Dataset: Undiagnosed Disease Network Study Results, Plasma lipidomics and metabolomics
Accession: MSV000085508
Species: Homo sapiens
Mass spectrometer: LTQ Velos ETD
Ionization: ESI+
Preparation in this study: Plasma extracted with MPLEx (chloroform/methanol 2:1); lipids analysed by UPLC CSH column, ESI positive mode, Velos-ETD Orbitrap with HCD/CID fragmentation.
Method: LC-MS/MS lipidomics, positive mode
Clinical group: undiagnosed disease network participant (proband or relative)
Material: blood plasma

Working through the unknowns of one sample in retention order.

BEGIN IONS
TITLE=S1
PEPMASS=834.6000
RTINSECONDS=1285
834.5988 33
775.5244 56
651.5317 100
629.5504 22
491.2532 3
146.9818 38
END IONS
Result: Tentative composition C46H86NNaO8P+. Likely class: Glycerophospholipids. (p = 0.59).
Assigned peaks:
- 834.5988 = C46H86NNaO8P+ (precursor)
- 775.5244 = C43H77NaO8P+ loss of C3H9N
- 629.5504 = C41H73O4+
- 146.9818 = C2H5NaO4P+

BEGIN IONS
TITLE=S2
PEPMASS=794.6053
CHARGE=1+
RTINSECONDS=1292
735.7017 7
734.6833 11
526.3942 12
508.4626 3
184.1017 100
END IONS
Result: Tentative composition C46H85NO7P+. Likely class: Glycerophospholipids. (p = 0.85)

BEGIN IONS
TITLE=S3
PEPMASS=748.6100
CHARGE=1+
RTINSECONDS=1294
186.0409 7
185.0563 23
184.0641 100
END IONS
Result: Tentative composition C42H85NO7P+. What was isolated is the M+2 isotope of that ion. (p = 0.50)

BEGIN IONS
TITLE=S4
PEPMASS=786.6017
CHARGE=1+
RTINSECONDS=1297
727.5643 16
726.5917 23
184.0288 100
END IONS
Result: Tentative composition C44H85NO8P+. A better scan would help confirm this. (p = 0.60).
Assigned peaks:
- 727.5643 = C42H80O7P+ loss of C2H5NO
- 184.0288 = C8H9O3P+•

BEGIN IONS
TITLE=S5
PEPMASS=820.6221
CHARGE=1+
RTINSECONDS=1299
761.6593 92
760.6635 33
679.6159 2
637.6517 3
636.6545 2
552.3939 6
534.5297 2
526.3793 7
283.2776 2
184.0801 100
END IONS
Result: Tentative composition C48H87NO7P+. A better scan would help confirm this.

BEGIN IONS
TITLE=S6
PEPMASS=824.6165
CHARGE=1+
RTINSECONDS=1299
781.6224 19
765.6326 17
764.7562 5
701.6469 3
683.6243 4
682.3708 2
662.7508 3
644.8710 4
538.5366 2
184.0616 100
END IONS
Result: Tentative composition C47H87NO8P+.

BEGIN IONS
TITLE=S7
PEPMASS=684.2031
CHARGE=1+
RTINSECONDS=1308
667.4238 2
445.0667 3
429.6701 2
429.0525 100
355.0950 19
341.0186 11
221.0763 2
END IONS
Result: Reads as siloxane background ion. A better scan would help confirm this. (p = 0.93)

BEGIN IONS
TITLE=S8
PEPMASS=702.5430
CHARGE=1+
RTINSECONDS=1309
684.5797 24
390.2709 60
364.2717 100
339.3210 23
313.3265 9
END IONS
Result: Composition C39H77NO7P+; not identified further. A better scan would help confirm this.

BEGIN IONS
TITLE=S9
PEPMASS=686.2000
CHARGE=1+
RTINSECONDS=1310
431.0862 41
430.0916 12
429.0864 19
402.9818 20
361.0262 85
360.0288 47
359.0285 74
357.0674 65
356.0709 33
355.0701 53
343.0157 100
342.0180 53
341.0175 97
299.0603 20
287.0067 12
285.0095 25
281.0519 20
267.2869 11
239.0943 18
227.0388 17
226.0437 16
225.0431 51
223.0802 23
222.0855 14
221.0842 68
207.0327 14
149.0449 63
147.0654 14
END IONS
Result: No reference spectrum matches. No confident formula. Small ions: 147.0654 C6H11O4+.

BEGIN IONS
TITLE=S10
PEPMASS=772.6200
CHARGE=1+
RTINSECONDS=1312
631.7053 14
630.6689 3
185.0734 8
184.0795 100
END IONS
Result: Tentative composition C44H87NO7P+. A better scan would help confirm this. Much of the strong signal is not assigned to this ion.

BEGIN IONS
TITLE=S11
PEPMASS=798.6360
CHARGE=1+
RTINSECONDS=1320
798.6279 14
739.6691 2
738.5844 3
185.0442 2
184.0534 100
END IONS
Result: Tentative composition C46H89NO7P+. A better scan would help confirm this.

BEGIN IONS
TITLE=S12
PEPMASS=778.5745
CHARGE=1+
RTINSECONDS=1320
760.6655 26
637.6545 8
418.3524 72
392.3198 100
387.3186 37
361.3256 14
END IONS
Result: Tentative composition C45H81NO7P+. A better scan would help confirm this. (p = 0.78)

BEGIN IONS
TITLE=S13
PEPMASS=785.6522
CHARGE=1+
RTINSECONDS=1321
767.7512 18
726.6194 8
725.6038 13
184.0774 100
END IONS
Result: Tentative composition C45H90N2O6P+. A better scan would help confirm this.

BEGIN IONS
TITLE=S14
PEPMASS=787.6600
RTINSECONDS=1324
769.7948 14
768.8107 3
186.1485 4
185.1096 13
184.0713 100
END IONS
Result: Tentative composition C45H90N2O6P+. What was isolated is the M+2 isotope of that ion.

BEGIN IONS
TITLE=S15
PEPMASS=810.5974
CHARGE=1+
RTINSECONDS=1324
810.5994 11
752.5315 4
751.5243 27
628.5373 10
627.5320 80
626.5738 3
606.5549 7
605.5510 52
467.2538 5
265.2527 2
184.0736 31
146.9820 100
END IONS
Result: Composition C44H86NNaO8P+; not identified further. A better scan would help confirm this. (p = 0.92).
Assigned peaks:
- 810.5994 = C44H86NNaO8P+ (precursor)
- 751.5243 = C41H77NaO8P+ loss of C3H9N
- 627.5320 = C39H72NaO4+
- 605.5510 = C39H73O4+
- 467.2538 = C23H41NaO6P+
- 146.9820 = C2H5NaO4P+

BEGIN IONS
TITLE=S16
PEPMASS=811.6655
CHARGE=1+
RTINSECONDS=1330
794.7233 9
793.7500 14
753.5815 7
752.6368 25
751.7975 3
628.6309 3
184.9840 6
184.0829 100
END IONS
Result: Tentative composition C47H92N2O6P+. A better scan would help confirm this.

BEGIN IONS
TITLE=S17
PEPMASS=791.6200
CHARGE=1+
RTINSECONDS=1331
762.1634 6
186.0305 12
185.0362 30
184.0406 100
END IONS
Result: Tentative composition C47H84NO8+. What was isolated is the M+1 isotope of that ion.

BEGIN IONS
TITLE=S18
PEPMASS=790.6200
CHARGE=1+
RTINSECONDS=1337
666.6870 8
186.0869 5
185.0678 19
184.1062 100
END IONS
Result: Tentative composition C47H84NO8+. A better scan would help confirm this. Much of the strong signal is not assigned to this ion.

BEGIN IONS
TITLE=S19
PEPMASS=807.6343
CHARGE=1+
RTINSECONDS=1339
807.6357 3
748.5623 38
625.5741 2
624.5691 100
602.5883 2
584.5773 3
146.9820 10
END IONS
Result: A weak lead: SM 40:2;O2, C45H89N2O6P, [M+Na]+. (p = 0.51).
Assigned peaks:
- 807.6357 = C45H89N2NaO6P+ (precursor)
- 748.5623 = C42H80NNaO6P+ loss of C3H9N
- 146.9820 = C2H5NaO4P+
